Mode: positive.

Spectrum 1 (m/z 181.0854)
peaks = [(95.050,341,"C6H7O+"),(99.044,355,"C5H7O2+"),(113.964,999),(123.044,243,"C7H7O2+"),(131.974,483),(135.080,356,"C9H11O+"),(136.075,310),(159.969,313),(163.075,342,"C10H11O2+"),(181.085,382,"precursor")]
Interpretation: Ion formula probably C10H13O3+. It comes off at 0.8 min.

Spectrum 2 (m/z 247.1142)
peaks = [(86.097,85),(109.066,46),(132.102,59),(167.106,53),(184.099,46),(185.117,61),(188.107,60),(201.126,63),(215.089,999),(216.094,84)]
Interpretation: Precursor loses CH4O to 215.089. It comes off at 0.8 min.

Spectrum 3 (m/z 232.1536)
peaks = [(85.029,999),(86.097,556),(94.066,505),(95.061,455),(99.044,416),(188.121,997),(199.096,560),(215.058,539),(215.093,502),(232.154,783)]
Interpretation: Ion formula probably C11H22NO4+. It comes off at 0.8 min.

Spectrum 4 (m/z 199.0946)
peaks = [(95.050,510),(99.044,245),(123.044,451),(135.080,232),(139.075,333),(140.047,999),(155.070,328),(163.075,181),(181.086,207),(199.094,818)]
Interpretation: Fragments with one fitting formula: 155.070 C8H11O3+, 135.080 C9H11O+, 123.044 C7H7O2+. It comes off at 0.8 min.

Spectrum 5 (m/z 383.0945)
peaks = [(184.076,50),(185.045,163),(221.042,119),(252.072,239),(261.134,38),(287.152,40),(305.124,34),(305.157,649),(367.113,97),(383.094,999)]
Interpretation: Ion formula C15H20NaO10+; adduct and structure open. It comes off at 0.8 min.

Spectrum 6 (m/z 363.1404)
peaks = [(89.060,289,"C4H9O2+"),(125.000,171,"C2H6O4P+"),(133.086,149),(151.039,119,"C8H7O3+"),(167.070,999,"C9H11O3+"),(168.074,72),(169.026,75,"C4H10O5P+"),(239.148,81,"C10H23O6+"),(303.086,260),(303.146,134)]
Interpretation: Likely formula C12H27O10P ([M+H]+, ion C12H28O10P+). It comes off at 0.8 min.
Candidates for C12H27O10P [M+H]+, with the chance of each: hexaethylene glycol monophosphate, O=P(O)(O)OCCOCCOCCOCCOCCOCCO 0.36 | none of these 0.64

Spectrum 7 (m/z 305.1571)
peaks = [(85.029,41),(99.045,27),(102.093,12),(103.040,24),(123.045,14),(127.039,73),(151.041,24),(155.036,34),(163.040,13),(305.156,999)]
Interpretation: Fragments with one fitting formula: 85.029 C4H5O2+. It comes off at 0.8 min.

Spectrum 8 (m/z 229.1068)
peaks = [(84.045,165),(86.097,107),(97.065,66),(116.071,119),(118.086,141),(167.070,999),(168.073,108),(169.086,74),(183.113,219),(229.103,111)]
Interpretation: Fragments with one fitting formula: 118.086 C5H12NO2+, 97.065 C6H9O+, 86.097 C5H12N+, 84.045 C4H6NO+. It comes off at 0.8 min.

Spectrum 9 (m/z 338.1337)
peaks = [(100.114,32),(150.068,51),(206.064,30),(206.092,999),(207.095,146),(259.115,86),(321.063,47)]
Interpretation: Ranked ion formulas (unconfirmed): C16H21FN3O2S+ (score 0.67, explains 81%); C11H26NNaO7P+ (score 0.32, explains 66%). The first would be C16H20FN3O2S as [M+H]+. Assuming C16H21FN3O2S+: fragment formulas: 206.092 C10H12N3O2+, 150.068 C4H9FN3O2+. It comes off at 0.9 min.

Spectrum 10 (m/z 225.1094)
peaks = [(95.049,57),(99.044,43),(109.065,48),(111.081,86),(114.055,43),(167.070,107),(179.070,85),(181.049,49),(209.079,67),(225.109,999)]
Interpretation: Ion formula probably C10H18NaO4+. A better scan would help confirm this. It comes off at 0.9 min.

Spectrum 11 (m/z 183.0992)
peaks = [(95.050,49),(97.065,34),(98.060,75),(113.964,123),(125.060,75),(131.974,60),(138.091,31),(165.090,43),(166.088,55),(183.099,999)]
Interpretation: Precursor loses H2O to 165.090. Fragments with one fitting formula: 138.091 C8H12NO+, 125.060 C7H9O2+. It comes off at 0.9 min.

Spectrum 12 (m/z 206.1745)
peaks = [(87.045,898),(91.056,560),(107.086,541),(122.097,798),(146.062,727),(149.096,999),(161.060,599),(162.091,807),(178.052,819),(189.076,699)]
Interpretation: Ion formula probably C10H24NO3+. Much of the strong signal is not assigned to this ion. It comes off at 0.9 min.

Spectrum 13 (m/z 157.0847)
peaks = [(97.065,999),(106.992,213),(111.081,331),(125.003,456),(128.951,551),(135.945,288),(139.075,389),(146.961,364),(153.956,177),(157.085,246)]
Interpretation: Precursor loses H2O to 139.075. Fragments with one fitting formula: 111.081 C7H11O+, 97.065 C6H9O+. It comes off at 0.9 min.

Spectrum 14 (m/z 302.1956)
peaks = [(102.092,999,"C5H12NO+"),(103.095,58),(123.044,158,"C7H7O2+"),(123.117,290,"C9H15+"),(139.039,72,"C7H7O3+"),(147.044,84,"C9H7O2+"),(151.039,419,"C8H7O3+"),(165.054,61,"C9H9O3+"),(198.149,58,"C11H20NO2+"),(302.196,755,"precursor")]
Interpretation: [M+H]+ of C15H27NO5, probably CC1(C)CC(OC(=O)CCC(=O)O)CC(C)(C)N1CCO. It comes off at 0.9 min.
Candidates for C15H27NO5 [M+H]+, with the chance of each: CC1(C)CC(OC(=O)CCC(=O)O)CC(C)(C)N1CCO 0.71 | none of these 0.29

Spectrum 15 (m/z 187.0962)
peaks = [(81.070,403,"C6H9+"),(99.081,350,"C6H11O+"),(109.065,255,"C7H9O+"),(118.065,198),(123.081,234,"C8H11O+"),(127.075,265,"C7H11O2+"),(141.091,646,"C8H13O2+"),(144.081,224),(146.060,999),(169.086,189,"C9H13O3+")]
Interpretation: Likely formula C9H14O4 ([M+H]+, ion C9H15O4+). It comes off at 0.9 min.

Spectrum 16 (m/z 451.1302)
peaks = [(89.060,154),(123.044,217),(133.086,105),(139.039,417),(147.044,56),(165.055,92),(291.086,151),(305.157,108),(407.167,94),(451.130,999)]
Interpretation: Fragments with one fitting formula: 139.039 C7H7O3+, 123.044 C7H7O2+, 89.060 C4H9O2+. It comes off at 1.0 min.

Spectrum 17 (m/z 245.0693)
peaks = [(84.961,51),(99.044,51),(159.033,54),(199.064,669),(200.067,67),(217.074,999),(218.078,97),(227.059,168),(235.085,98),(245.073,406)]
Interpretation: Reads as metal adduct ion. It comes off at 1.0 min.

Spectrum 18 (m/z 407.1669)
peaks = [(89.060,999,"C4H9O2+"),(125.000,311,"C2H6O4P+"),(133.086,577),(134.089,60),(167.070,305,"C9H11O3+"),(169.026,143,"C4H10O5P+"),(177.112,128),(231.063,80,"C6H16O7P+"),(287.146,116),(303.086,78)]
Interpretation: Ion formula probably C14H32O11P+. It comes off at 1.0 min.
Candidates for C14H31O11P [M+H]+, with the chance of each: O=P(O)(O)OCCOCCOCCOCCOCCOCCOCCO (in silico) 0.20 | none of these 0.80

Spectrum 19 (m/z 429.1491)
peaks = [(173.078,63,"C6H14NaO4+"),(217.104,358,"C8H18NaO5+"),(261.131,130,"C10H22NaO6+"),(279.060,210,"C8H17NaO7P+"),(305.156,603,"C12H26NaO7+"),(306.160,78),(323.087,72,"C10H21NaO8P+"),(349.182,268,"C14H30NaO8+"),(367.112,97,"C12H25NaO9P+"),(429.149,999,"precursor")]
Interpretation: Likely formula C14H31O11P ([M+Na]+, ion C14H31NaO11P+). A better scan would help confirm this. It comes off at 1.0 min.
Candidates for C14H31O11P [M+Na]+, with the chance of each: O=P(O)(O)OCCOCCOCCOCCOCCOCCOCCO (in silico) 0.16 | none of these 0.84

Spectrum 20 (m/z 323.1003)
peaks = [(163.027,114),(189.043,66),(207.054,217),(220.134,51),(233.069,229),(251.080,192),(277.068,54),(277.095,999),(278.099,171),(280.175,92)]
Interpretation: Reads as metal adduct ion. It comes off at 1.0 min.

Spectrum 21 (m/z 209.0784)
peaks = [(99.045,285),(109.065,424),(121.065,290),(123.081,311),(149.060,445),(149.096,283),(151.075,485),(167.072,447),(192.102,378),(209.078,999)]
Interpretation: Ion formula C9H14NaO4+; adduct and structure open. This ion alone may not settle the call. It comes off at 1.0 min.

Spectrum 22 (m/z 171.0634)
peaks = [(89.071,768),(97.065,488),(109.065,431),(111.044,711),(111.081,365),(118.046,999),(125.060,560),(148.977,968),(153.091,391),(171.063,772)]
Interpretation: Ion formula probably C6H12NaO4+. The call may need more than this one scan. Much of the strong signal is not assigned to this ion. It comes off at 1.0 min.

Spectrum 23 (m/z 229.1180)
peaks = [(84.045,656,"C4H6NO+"),(86.097,344,"C5H12N+"),(97.065,166,"C6H9O+"),(114.092,191,"C6H12NO+"),(115.095,143),(116.071,666,"C5H10NO2+"),(118.086,612,"C5H12NO2+"),(167.070,176,"C9H11O3+"),(183.113,999,"C9H15N2O2+"),(184.119,108)]
Interpretation: Tentatively Pyroglutamylvaline, CC(C)C(NC(=O)C1CCC(=O)N1)C(=O)O or a related isomer (C10H16N2O4, [M+H]+). Class: Carboxylic acids and derivatives. It comes off at 1.0 min.
Candidates for C10H16N2O4 [M+H]+, with the chance of each: Pyroglutamylvaline, CC(C)C(NC(=O)C1CCC(=O)N1)C(=O)O 0.57 | 3-(3,6-dioxo-5-propan-2-ylpiperazin-2-yl)propanoic acid, CC(C)C1NC(=O)C(CCC(=O)O)NC1=O 0.04 | none of these 0.39

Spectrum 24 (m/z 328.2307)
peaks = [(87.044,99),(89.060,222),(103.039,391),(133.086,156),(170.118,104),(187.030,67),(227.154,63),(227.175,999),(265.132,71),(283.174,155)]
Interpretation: Precursor loses C2H7N to 283.174. Fragments with one fitting formula: 170.118 C9H16NO2+, 103.039 C4H7O3+, 89.060 C4H9O2+, 87.044 C4H7O2+. It comes off at 1.1 min.

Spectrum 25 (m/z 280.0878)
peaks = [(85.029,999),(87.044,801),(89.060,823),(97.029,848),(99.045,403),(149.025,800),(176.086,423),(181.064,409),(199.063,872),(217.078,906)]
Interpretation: Unknown. It comes off at 1.1 min.

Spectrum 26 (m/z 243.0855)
peaks = [(140.047,565,"C7H8O3+•"),(155.070,999,"C8H11O3+"),(165.054,224,"C9H9O3+"),(181.049,636,"C9H9O4+"),(193.049,268,"C10H9O4+"),(199.064,306),(207.065,323,"C11H11O4+"),(217.074,449),(225.076,225,"C11H13O5+"),(243.084,291,"precursor")]
Interpretation: Tentatively 2,3-dihydroxy-1-(4-hydroxy-3,5-dimethoxyphenyl)propan-1-one, COc1cc(C(=O)C(O)CO)cc(OC)c1O (C11H14O6, [M+H]+). It comes off at 1.1 min.
Candidates for C11H14O6 [M+H]+, with the chance of each: 2,3-dihydroxy-1-(4-hydroxy-3,5-dimethoxyphenyl)propan-1-one, COc1cc(C(=O)C(O)CO)cc(OC)c1O 0.57 | methyl 2-hydroxy-2-(4-hydroxy-3,5-dimethoxyphenyl)acetate, COC(=O)C(O)c1cc(OC)c(O)c(OC)c1 0.04 | syringylglycerol, COc1cc(C(=O)OCCO)cc(OC)c1O 0.03 | none of these 0.36

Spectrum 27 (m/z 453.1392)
peaks = [(85.030,47),(123.044,506,"C7H7O2+"),(139.039,999,"C7H7O3+"),(140.042,82),(147.044,141,"C9H7O2+"),(165.054,231,"C9H9O3+"),(207.065,78,"C11H11O4+"),(291.086,304,"C15H15O6+"),(292.089,50),(453.132,46)]
Interpretation: Tentatively Catechin 7-O-glucopyranoside, OCC1OC(Oc2cc(O)c3c(c2)OC(c2ccc(O)c(O)c2)C(O)C3)C(O)C(O)C1O or a related isomer (C21H24O11, [M+H]+). Class: Flavonoids. It comes off at 1.1 min.
Candidates for C21H24O11 [M+H]+, with the chance of each: Catechin 7-O-glucopyranoside, OCC1OC(Oc2cc(O)c3c(c2)OC(c2ccc(O)c(O)c2)C(O)C3)C(O)C(O)C1O 0.50 | Catechin-5-O-glucoside, OCC1OC(Oc2cc(O)cc3c2CC(O)C(c2ccc(O)c(O)c2)O3)C(O)C(O)C1O 0.17 | Catechin 4'-O-glucopyranoside, OCC1OC(Oc2ccc(C3Oc4cc(O)cc(O)c4CC3O)cc2O)C(O)C(O)C1O 0.07 | Catechin 3'-glucoside, OCC1OC(Oc2cc(C3Oc4cc(O)cc(O)c4CC3O)ccc2O)C(O)C(O)C1O 0.05 | none of these 0.21

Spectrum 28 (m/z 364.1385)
peaks = [(123.044,149,"C7H7O2+"),(139.039,81,"C7H7O3+"),(147.044,70,"C9H7O2+"),(151.039,589,"C8H7O3+"),(165.054,64,"C9H9O3+"),(181.049,76,"C9H9O4+"),(193.050,74,"C10H9O4+"),(303.086,999,"C16H15O6+"),(303.146,189,"C17H21NO4+•"),(304.089,233)]
Interpretation: Ion formula probably C18H22NO7+. It comes off at 1.1 min.

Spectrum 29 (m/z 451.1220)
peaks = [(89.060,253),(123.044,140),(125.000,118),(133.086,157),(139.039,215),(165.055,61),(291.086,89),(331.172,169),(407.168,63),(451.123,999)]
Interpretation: Fragments with one fitting formula: 139.039 C7H7O3+, 123.044 C7H7O2+, 89.060 C4H9O2+. It comes off at 1.1 min.

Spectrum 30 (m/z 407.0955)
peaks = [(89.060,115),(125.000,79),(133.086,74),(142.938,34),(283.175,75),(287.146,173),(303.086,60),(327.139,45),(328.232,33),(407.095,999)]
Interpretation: Precursor loses SO3 to 327.139. Fragments with one fitting formula: 89.060 C4H9O2+. It comes off at 1.1 min.

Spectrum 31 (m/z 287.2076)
peaks = [(87.044,229,"C4H7O2+"),(123.044,233,"C7H7O2+"),(130.099,152),(135.044,296,"C8H7O2+"),(139.041,212),(182.154,563,"C11H20NO+"),(184.170,237,"C11H22NO+"),(228.159,152,"C12H22NO3+"),(231.084,293),(287.207,999,"precursor")]
Interpretation: Ion formula probably C13H27N4O3+. It comes off at 1.1 min.

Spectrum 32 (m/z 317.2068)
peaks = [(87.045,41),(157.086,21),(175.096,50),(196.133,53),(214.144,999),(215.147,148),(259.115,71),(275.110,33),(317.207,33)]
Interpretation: Ranked ion formulas (unconfirmed): C15H29N2O5+ (score 0.59, explains 71%). The first would be C15H28N2O5 as [M+H]+. Assuming C15H29N2O5+: assigned ions: 214.144 C11H20NO3+, 196.133 C11H18NO2+, 175.096 C8H15O4+, 87.045 C4H7O2+. It comes off at 1.1 min.

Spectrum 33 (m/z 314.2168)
peaks = [(87.045,999,"C4H7O2+"),(89.061,120),(103.039,233,"C4H7O3+"),(131.070,170,"C6H11O3+"),(147.065,82,"C6H11O4+"),(149.060,361,"C9H9O2+"),(175.096,156),(216.123,190,"C10H18NO4+"),(219.122,236,"C10H19O5+"),(237.133,128,"C10H21O6+")]
Interpretation: Ion formula probably C13H32NO7+. The call may need more than this one scan. It comes off at 1.1 min.
Candidates for C13H28O7 [M+NH4]+, with the chance of each: hexaethylene glycol monomethyl ether, COCCOCCOCCOCCOCCOCCO 0.21 | OCCCOCCOCCOCCOCCOCCO 0.04 | none of these 0.75

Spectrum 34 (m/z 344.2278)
peaks = [(87.045,999,"C4H7O2+"),(89.060,388,"C4H9O2+"),(102.092,483),(133.086,316),(175.096,456,"C8H15O4+"),(181.049,174),(193.049,128),(231.084,143),(263.148,156,"C12H23O6+"),(327.207,155)]
Interpretation: Ion formula C14H34NO8+; adduct and structure open. Class: Organooxygen compounds. A better scan would help confirm this. It comes off at 1.2 min.

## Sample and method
Source given for the study: drinking fountain
MS platform: Q Exactive
Preparation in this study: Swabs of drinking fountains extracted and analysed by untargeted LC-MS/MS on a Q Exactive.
Setting: public drinking fountain
Material: drinking fountain swab
Dataset: Wide MS Course Human Habitat Group 5
MassIVE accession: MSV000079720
